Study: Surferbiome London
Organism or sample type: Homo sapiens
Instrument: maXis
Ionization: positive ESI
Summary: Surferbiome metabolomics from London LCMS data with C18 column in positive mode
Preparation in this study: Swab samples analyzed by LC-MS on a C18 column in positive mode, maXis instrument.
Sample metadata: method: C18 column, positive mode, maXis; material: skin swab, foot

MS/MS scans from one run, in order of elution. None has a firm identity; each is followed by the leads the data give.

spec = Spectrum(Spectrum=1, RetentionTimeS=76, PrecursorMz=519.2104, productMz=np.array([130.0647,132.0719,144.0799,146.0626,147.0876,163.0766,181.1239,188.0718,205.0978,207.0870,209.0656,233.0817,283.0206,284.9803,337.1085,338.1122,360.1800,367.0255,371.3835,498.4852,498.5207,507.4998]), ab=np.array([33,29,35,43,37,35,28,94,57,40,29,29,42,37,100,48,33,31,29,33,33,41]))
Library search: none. No formula scored well. By mass alone: 144.0799 C10H10N+, 130.0647 C9H8N+. Commonly read as 130.0647 (indole methylene), though other structures fit.

spec = Spectrum(Spectrum=2, RetentionTimeS=133, PrecursorMz=523.1940, productMz=np.array([78.9181,87.0018,96.0925,110.1043,147.0803,185.0940,188.0672,209.0785,244.1286,261.1063,273.1689,283.1476,285.0066,337.1047,338.1104,339.1242,340.1034,365.1332,402.2351,516.1381,521.1450,521.2532]), ab=np.array([8,9,8,8,7,16,8,9,9,7,9,11,9,100,35,10,9,11,8,9,7,10]), ann=["","","","","C10H11O+","C11H14NaO+","","C9H14NaO4+","","","C14H25O5+","C22H19+","","","","","","C20H22NaO5+ (loss of C7H10O4)","","","",""])
Best ion formula, uncertain: C27H32NaO9+.

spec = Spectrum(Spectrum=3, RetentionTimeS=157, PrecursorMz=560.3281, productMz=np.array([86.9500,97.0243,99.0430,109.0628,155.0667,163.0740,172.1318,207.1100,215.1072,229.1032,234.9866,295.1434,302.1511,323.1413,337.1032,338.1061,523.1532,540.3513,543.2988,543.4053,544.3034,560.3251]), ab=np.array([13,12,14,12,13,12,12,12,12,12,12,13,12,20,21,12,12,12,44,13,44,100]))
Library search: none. No formula scored well. Losses from the precursor: NH3 to 543.2988.
